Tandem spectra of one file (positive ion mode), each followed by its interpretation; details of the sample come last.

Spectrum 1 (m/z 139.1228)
70.065:6 [C4H8N+]; 81.898:3; 83.061:3 [C4H7N2+]; 92.110:14; 98.096:10 [C6H12N+]; 111.092:9 [C6H11N2+]; 139.123:100 [C8H15N2+ precursor]
Interpretation: Composition C8H15N2+; not identified further. RT 6.7 min. Collision energy 50.

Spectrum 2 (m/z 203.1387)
58.065:35 [C3H8N+]; 84.081:29 [C5H10N+]; 100.076:100 [C5H10NO+]; 112.112:87 [C7H14N+]; 129.139:46 [C7H17N2+]; 203.141:17 [C9H19N2O3+ precursor]
Interpretation: Tentatively N-Acetylisoputreanine, CC(=O)NCCCNCCCC(=O)O (C9H18N2O3, [M+H]+). Likely class: Carboxylic acids and derivatives. The spectrum may be mixed. RT 6.7 min. Collision energy 50.
Structure candidates for C9H18N2O3 [M+H]+, most likely first: 0.57 N-Acetylisoputreanine, CC(=O)NCCCNCCCC(=O)O; 0.43 something else

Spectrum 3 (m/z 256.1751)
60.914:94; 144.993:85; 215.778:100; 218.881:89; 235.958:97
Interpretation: Composition C10H26NO6+; not identified further. This ion alone may not settle the call. Much of the strong signal is not assigned to this ion. RT 6.7 min. Collision energy 50.

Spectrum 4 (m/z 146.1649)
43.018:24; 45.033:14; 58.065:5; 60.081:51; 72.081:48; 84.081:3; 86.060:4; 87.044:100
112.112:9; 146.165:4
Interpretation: Composition C7H20N3+; not identified further. The spectrum may be mixed. RT 6.7 min. Collision energy 50.

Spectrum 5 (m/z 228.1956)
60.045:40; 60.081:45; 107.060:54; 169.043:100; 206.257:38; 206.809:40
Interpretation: Ion formula probably C13H26NO2+. RT 6.7 min. Collision energy 50.

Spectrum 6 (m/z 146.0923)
43.018:22 [C2H3O+]; 45.033:10 [C2H5O+]; 58.065:3; 60.081:47 [C3H10N+]; 72.081:32 [C4H10N+]; 84.081:3; 87.044:100 [C4H7O2+]; 112.112:8
129.139:3; 146.093:4 [C5H12N3O2+ precursor]
Interpretation: Tentatively 4-guanidinobutanoic acid, NC(N)=NCCCC(=O)O (C5H11N3O2, [M+H]+). Likely class: Carboxylic acids and derivatives. The spectrum may be mixed. RT 6.7 min. Collision energy 50.
Structure candidates for C5H11N3O2 [M+H]+, most likely first: 0.62 4-guanidinobutanoic acid, NC(N)=NCCCC(=O)O; 0.38 something else

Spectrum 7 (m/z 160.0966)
44.049:2 [C2H6N+]; 58.065:5 [C3H8N+ dimethyliminium]; 70.065:1; 88.076:17 [C4H10NO+]; 100.076:1 [C5H10NO+]; 102.055:1 [C4H8NO2+]; 114.091:1; 160.097:100 [C7H14NO3+ precursor]
Interpretation: Likely Betonicine, C[N+]1(C)CC(O)CC1C(=O)[O-] (C7H13NO3, [M+H]+). RT 6.8 min. Collision energy 50.
Structure candidates, most likely first: 0.86 Betonicine, C[N+]1(C)CC(O)CC1C(=O)[O-] as [M+H]+; 0.05 4-methyl-1,4-oxazepane-6-carboxylic acid, CN1CCOCC(C(=O)O)C1 as [M+H]+; 0.04 4-hydroxy-1,1-dimethyl-3-pyrrolidin-1-iumcarboxylic acid, C[N+]1(C)CC(O)C(C(=O)O)C1 as [M]+; 0.05 something else

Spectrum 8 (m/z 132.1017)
41.039:3; 44.049:9 [C2H6N+]; 69.070:9 [C5H9+]; 86.096:100 [C5H12N+]; 132.102:5 [C6H14NO2+ precursor]
Interpretation: Likely Leucine, CC(C)CC(N)C(=O)O or a close isomer (C6H13NO2, [M+H]+). Likely class: Carboxylic acids and derivatives. RT 6.7 min. Collision energy 50.
Structure candidates for C6H13NO2 [M+H]+, most likely first: 0.82 Leucine, CC(C)CC(N)C(=O)O; 0.18 something else

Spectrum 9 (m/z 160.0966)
44.049:2 [C2H6N+]; 58.065:7 [C3H8N+ dimethyliminium]; 80.014:1; 88.076:20 [C4H10NO+]; 102.055:2 [C4H8NO2+]; 130.823:1; 160.097:100 [C7H14NO3+ precursor]
Interpretation: Likely Betonicine, C[N+]1(C)CC(O)CC1C(=O)[O-] (C7H13NO3, [M+H]+). RT 6.7 min. Collision energy 50.
Structure candidates, most likely first: 0.86 Betonicine, C[N+]1(C)CC(O)CC1C(=O)[O-] as [M+H]+; 0.05 4-methyl-1,4-oxazepane-6-carboxylic acid, CN1CCOCC(C(=O)O)C1 as [M+H]+; 0.04 4-hydroxy-1,1-dimethyl-3-pyrrolidin-1-iumcarboxylic acid, C[N+]1(C)CC(O)C(C(=O)O)C1 as [M]+; 0.05 something else

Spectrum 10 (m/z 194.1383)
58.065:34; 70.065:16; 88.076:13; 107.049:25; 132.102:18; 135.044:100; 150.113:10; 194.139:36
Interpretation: Composition C8H20NO4+; not identified further. The spectrum may be mixed. RT 6.8 min. Collision energy 50.

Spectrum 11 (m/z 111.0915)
42.034:1 [C2H4N+]; 70.065:19 [C4H8N+]; 111.092:100 [C6H11N2+ precursor]
Interpretation: Composition C6H11N2+; not identified further. This scan alone may not settle the call. RT 6.8 min. Collision energy 50.

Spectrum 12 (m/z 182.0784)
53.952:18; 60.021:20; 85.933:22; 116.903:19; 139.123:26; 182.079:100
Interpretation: Composition C7H13NNaO3+; not identified further. This ion alone may not settle the call. The spectrum may be mixed. RT 6.8 min. Collision energy 50.

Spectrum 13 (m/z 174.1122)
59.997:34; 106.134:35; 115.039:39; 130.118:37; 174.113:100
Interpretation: Composition C8H16NO3+; not identified further. RT 6.7 min. Collision energy 50.

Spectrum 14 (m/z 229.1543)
58.065:9 [C3H8N+]; 59.073:2; 60.081:10 [C3H10N+]; 68.049:2; 70.065:55 [C4H8N+]; 96.081:2; 114.055:7 [C5H8NO2+]; 124.076:4 [C7H10NO+]
142.086:40 [C7H12NO2+]; 229.155:100 [C11H21N2O3+ precursor]
Interpretation: Tentatively Tmap, CC(C(=O)N1CCCC1C(=O)[O-])[N+](C)(C)C (C11H21N2O3, [M]+). Likely class: Carboxylic acids and derivatives. RT 6.8 min. Collision energy 50.
Structure candidates for C11H20N2O3 [M]+, most likely first: 0.70 Tmap, CC(C(=O)N1CCCC1C(=O)[O-])[N+](C)(C)C; 0.30 something else

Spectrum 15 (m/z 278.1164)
60.081:100 [C3H10N+]; 82.028:37 [C4H4NO+]; 125.035:26 [C5H5N2O2+]; 128.036:39; 217.262:27
Interpretation: Ion formula probably C10H20N3O4S+. This scan alone may not settle the call. RT 6.8 min. Collision energy 50.

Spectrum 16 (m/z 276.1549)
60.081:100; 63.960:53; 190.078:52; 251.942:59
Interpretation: Composition C11H22N3O5+; not identified further. This scan alone may not settle the call. Much of the strong signal is not assigned to this ion. RT 6.7 min. Collision energy 50.

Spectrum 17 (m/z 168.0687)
46.065:26 [C2H8N+]; 123.012:37 [C3H7O3S+]; 151.038:12; 153.090:25; 168.069:100 [C5H14NO3S+ precursor]
Interpretation: Likely formula C5H13NO3S ([M+H]+, ion C5H14NO3S+). RT 6.8 min. Collision energy 50.
Structure candidates for C5H13NO3S [M+H]+, most likely first: 0.10 N-ethyl-3-hydroxypropane-1-sulfonamide, CCNS(=O)(=O)CCCO; 0.04 (2-amino-2-methylpropyl) methanesulfonate, CC(C)(N)COS(C)(=O)=O; 0.86 something else

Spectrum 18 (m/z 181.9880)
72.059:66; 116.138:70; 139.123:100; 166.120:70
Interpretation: Reads as inorganic or metal-containing ion. This scan alone may not settle the call. The spectrum may be mixed. RT 6.8 min. Collision energy 50.

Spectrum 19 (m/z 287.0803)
81.070:58 [C6H9+]; 97.005:60 [CH6O3P+]; 99.080:34 [C6H11O+]; 177.068:100 [C7H14O3P+]; 180.080:66
Interpretation: Likely formula C9H20O6P2 ([M+H]+, ion C9H21O6P2+). RT 6.7 min. Collision energy 50.
Structure candidates for C9H20O6P2 [M+H]+, most likely first: 0.38 CCC1(COP(C)(=O)OC)COP(C)(=O)OC1; 0.62 something else

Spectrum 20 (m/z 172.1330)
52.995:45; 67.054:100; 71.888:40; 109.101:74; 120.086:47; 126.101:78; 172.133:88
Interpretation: Composition C9H18NO2+; not identified further. This scan alone may not settle the call. RT 6.8 min. Collision energy 50.

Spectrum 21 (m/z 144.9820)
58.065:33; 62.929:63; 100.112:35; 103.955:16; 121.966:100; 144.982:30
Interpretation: Reads as inorganic or metal-containing ion. The spectrum may be mixed. RT 6.8 min. Collision energy 50.

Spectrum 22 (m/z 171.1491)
46.065:100 [C2H8N+]; 72.045:58 [C3H6NO+]; 89.071:52 [C3H9N2O+]; 106.039:25; 109.124:23; 157.004:22
Interpretation: Likely 3-Cyclohexyl-1,1-dimethylurea, CN(C)C(=O)NC1CCCCC1 (C9H18N2O, [M+H]+). Likely class: Organic carbonic acids and derivatives. RT 6.7 min. Collision energy 50.
Structure candidates for C9H18N2O [M+H]+, most likely first: 0.87 3-Cyclohexyl-1,1-dimethylurea, CN(C)C(=O)NC1CCCCC1; 0.13 something else

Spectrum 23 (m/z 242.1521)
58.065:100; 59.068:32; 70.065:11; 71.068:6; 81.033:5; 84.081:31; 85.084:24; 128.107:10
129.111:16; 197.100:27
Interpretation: Fragments with one fitting formula: 128.107 C7H14NO+, 84.081 C5H10N+, 81.033 C5H5O+, 70.065 C4H8N+, 58.065 C3H8N+. Possible markers: 84.081 (lysine or pipecolate immonium). No formula scored well. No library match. The spectrum may be mixed. RT 6.8 min. Collision energy 50.

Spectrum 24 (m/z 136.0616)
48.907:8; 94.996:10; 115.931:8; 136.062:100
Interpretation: Ion formula probably C5H6N5+. RT 6.8 min. Collision energy 50.

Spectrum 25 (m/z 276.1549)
60.081:100 [C3H10N+]; 76.984:29; 96.045:36 [C5H6NO+]; 110.024:47 [C5H4NO2+]; 128.034:72 [C5H6NO3+]; 185.056:40; 194.827:27
Interpretation: Ion formula probably C11H22N3O5+. This scan alone may not settle the call. RT 6.8 min. Collision energy 50.

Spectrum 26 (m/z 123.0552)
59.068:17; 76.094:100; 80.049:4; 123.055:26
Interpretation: Ion formula probably C6H7N2O+. Much of the strong signal is not assigned to this ion. The spectrum may be mixed. RT 6.7 min. Collision energy 50.

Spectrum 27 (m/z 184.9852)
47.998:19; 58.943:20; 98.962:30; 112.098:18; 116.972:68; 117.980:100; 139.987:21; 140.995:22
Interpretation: Reads as inorganic or metal-containing ion. RT 6.7 min. Collision energy 50.

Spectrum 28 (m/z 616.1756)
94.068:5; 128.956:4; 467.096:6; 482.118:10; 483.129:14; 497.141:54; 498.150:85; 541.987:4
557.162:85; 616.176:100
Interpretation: Tentative formulas, best first: C24H36NNaO14P+, score 0.28. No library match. RT 6.7 min. Collision energy 50.

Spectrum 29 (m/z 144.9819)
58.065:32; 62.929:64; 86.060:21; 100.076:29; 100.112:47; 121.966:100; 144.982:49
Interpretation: Reads as inorganic or metal-containing ion. This scan alone may not settle the call. The spectrum may be mixed. RT 6.7 min. Collision energy 50.

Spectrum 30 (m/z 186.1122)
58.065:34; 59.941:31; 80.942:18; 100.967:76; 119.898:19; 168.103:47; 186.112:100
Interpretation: Ion formula probably C9H16NO3+. The spectrum may be mixed. RT 6.7 min. Collision energy 50.

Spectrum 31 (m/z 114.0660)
44.049:99 [C2H6N+]; 70.065:8; 72.081:13; 86.060:7; 86.071:8 [C3H8N3+]; 114.066:100 [C4H8N3O+ precursor]
Interpretation: Likely Creatinine, CN1CC(=O)NC1=N (C4H7N3O, [M+H]+). Likely class: Carboxylic acids and derivatives. RT 6.8 min. Collision energy 50.
Structure candidates for C4H7N3O [M+H]+, most likely first: 0.87 Creatinine, CN1CC(=O)NC1=N; 0.13 something else

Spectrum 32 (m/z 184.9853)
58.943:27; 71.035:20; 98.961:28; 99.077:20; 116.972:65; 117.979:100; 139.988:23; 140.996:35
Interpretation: Reads as inorganic or metal-containing ion. RT 6.8 min. Collision energy 50.

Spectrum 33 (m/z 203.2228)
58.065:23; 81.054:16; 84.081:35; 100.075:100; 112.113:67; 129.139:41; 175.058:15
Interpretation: Composition C10H27N4+; not identified further. This scan alone may not settle the call. The spectrum may be mixed. RT 6.7 min. Collision energy 50.

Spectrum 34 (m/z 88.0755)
43.018:33 [C2H3O+]; 43.033:8; 70.065:73 [C4H8N+]; 88.076:100 [C4H10NO+ precursor]
Interpretation: Likely formula C4H9NO ([M+H]+, ion C4H10NO+). RT 6.7 min. Collision energy 50.
Structure candidates for C4H9NO [M+H]+, most likely first: 0.10 3-aminobut-3-en-2-ol, C=C(N)C(C)O; 0.05 2-(1-Aziridinyl)ethanol, OCCN1CC1; 0.03 (1-methylaziridin-2-yl)methanol, CN1CC1CO; 0.82 something else

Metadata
Sample origin: Homo sapiens (uninfected)
Instrument: Thermo Orbitrap Exploris 240
Health: uninfected
Material: red blood cells
Treatment: vehicle (DMSO)
Time: 12 h
This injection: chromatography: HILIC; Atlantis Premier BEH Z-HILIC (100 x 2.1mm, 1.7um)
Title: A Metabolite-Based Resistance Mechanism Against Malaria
